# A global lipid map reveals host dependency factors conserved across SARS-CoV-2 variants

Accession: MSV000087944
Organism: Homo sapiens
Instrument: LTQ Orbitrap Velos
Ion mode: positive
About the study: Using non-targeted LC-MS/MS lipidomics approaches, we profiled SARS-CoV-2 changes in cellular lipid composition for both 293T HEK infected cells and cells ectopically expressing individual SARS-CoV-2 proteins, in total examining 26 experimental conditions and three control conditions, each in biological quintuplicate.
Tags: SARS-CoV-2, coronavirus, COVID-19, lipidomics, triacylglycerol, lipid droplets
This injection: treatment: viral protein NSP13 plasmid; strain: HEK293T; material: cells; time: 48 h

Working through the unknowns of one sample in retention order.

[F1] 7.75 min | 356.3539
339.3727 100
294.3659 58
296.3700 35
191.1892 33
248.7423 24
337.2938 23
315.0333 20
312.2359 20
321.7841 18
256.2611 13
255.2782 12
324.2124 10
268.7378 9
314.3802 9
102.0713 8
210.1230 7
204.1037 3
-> Composition C22H46NO2+; not identified further. Some main peaks are unassigned, so the spectrum may be mixed.

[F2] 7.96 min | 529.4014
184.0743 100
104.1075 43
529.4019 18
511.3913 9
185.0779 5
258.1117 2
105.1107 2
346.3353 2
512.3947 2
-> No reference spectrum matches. Tentative formulas, best first: C32H53N2O4+ (76% of fragment height). Top candidate: [M+H]+ of C32H52N2O4. If C32H53N2O4+: fragment formulas: 511.3913 C32H51N2O3+, 104.1075 C5H14NO+.

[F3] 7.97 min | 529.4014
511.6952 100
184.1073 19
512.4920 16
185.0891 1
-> Ion formula probably C32H53N2O4+. This scan alone may not settle the call. Some main peaks are unassigned, so the spectrum may be mixed.
